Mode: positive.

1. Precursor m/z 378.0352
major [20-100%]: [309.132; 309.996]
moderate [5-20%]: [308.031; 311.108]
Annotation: Reads as inorganic or metal-containing ion. A better scan would help confirm this. Confidence 0.78. Retention time: 12.0 min. Collision energy 35.

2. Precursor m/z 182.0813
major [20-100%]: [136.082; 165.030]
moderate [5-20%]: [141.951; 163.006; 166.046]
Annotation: Best ion formula, uncertain: C9H12NO3+. A better scan would help confirm this. Some main peaks are unassigned, so the spectrum may be mixed. Retention time: 12.0 min. Collision energy 35.

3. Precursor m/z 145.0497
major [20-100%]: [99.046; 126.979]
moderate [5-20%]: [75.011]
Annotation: Best ion formula, uncertain: C6H9O4+. A better scan would help confirm this. Some main peaks are unassigned, so the spectrum may be mixed. Retention time: 12.0 min. Collision energy 35.

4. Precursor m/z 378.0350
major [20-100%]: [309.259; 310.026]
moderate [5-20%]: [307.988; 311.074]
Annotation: Reads as inorganic or metal-containing ion. A better scan would help confirm this. Confidence 0.78. Retention time: 12.0 min. Collision energy 35.

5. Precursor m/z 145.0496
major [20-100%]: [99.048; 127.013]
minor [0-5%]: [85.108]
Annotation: Best ion formula, uncertain: C6H9O4+. Some main peaks are unassigned, so the spectrum may be mixed. Retention time: 12.0 min. Collision energy 35.

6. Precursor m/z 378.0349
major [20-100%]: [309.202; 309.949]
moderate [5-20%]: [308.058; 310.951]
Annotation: Reads as inorganic or metal-containing ion. Confidence 0.80. Retention time: 12.0 min. Collision energy 35.

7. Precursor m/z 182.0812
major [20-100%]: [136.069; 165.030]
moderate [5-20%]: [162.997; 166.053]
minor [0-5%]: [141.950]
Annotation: Best ion formula, uncertain: C9H12NO3+. A better scan would help confirm this. Some main peaks are unassigned, so the spectrum may be mixed. Retention time: 12.0 min. Collision energy 35.

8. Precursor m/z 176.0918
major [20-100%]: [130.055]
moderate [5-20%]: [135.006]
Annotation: Best ion formula, uncertain: C7H14NO4+. A better scan would help confirm this. Some main peaks are unassigned, so the spectrum may be mixed. Retention time: 12.0 min. Collision energy 35.

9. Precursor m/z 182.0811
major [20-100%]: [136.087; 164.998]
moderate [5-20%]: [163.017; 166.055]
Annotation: Best ion formula, uncertain: C9H12NO3+. A better scan would help confirm this. Some main peaks are unassigned, so the spectrum may be mixed. Retention time: 12.0 min. Collision energy 35.

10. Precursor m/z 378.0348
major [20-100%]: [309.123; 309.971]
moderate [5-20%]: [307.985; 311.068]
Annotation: Reads as inorganic or metal-containing ion. A better scan would help confirm this. Confidence 0.78. Retention time: 12.1 min. Collision energy 35.

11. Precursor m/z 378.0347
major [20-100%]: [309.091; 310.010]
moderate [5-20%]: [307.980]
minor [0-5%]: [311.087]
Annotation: Reads as inorganic or metal-containing ion. A better scan would help confirm this. Confidence 0.78. Retention time: 12.1 min. Collision energy 35.

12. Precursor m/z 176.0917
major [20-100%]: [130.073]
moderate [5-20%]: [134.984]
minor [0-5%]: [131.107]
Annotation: The ion is C7H14NO4+. A better scan would help confirm this. Some main peaks are unassigned, so the spectrum may be mixed. Retention time: 12.1 min. Collision energy 35.

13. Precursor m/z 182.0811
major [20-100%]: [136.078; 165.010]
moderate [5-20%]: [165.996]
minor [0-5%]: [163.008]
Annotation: Best ion formula, uncertain: C9H12NO3+. Some main peaks are unassigned, so the spectrum may be mixed. Retention time: 12.1 min. Collision energy 35.

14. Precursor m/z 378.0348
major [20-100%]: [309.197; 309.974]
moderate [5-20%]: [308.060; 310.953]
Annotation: Reads as inorganic or metal-containing ion. Confidence 0.80. Retention time: 12.1 min. Collision energy 35.

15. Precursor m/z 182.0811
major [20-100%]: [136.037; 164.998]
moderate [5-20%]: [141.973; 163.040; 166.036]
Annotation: Best ion formula, uncertain: C9H12NO3+. A better scan would help confirm this. Some main peaks are unassigned, so the spectrum may be mixed. Retention time: 12.1 min. Collision energy 35.

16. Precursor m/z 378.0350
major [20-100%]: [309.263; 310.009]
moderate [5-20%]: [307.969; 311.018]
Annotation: Reads as inorganic or metal-containing ion. A better scan would help confirm this. Confidence 0.78. Retention time: 12.2 min. Collision energy 35.

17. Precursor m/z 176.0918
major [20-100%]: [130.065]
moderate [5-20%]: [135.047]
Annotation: The ion is C7H14NO4+. A better scan would help confirm this. Some main peaks are unassigned, so the spectrum may be mixed. Retention time: 12.2 min. Collision energy 35.

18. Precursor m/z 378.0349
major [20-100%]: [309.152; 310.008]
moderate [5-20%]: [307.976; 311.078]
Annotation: Reads as inorganic or metal-containing ion. A better scan would help confirm this. Confidence 0.78. Retention time: 12.2 min. Collision energy 35.

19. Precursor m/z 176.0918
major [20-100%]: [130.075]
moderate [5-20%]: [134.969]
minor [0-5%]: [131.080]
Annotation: The ion is C7H14NO4+. A better scan would help confirm this. Some main peaks are unassigned, so the spectrum may be mixed. Retention time: 12.2 min. Collision energy 35.

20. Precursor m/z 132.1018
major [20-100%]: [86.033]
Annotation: Best ion formula, uncertain: C6H14NO2+. A better scan would help confirm this. Some main peaks are unassigned, so the spectrum may be mixed. Retention time: 12.3 min. Collision energy 35.

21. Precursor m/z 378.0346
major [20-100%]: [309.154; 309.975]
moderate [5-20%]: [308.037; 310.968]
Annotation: Reads as inorganic or metal-containing ion. A better scan would help confirm this. Confidence 0.78. Retention time: 12.3 min. Collision energy 35.

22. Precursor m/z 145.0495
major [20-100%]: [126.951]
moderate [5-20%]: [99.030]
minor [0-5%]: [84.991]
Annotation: Best ion formula, uncertain: C6H9O4+. Some main peaks are unassigned, so the spectrum may be mixed. Retention time: 12.3 min. Collision energy 35.

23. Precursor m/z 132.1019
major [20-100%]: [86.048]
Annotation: Best ion formula, uncertain: C6H14NO2+. Some main peaks are unassigned, so the spectrum may be mixed. Retention time: 12.3 min. Collision energy 35.

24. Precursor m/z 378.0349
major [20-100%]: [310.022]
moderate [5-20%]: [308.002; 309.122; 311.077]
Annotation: Reads as inorganic or metal-containing ion. A better scan would help confirm this. Confidence 0.78. Retention time: 12.3 min. Collision energy 35.

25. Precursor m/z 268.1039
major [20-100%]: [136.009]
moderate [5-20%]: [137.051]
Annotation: The ion is C10H14N5O4+. A better scan would help confirm this. Some main peaks are unassigned, so the spectrum may be mixed. Retention time: 12.4 min. Collision energy 35.

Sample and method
Listed for the study as a whole: Jatropha curcas, blank sample
Mass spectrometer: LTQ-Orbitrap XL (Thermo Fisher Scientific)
Run details: isolate: KDRI2022_SE15_JC0004; dev stage: stage 4; tissue: fruit; organism: Jatropha curcas
Project: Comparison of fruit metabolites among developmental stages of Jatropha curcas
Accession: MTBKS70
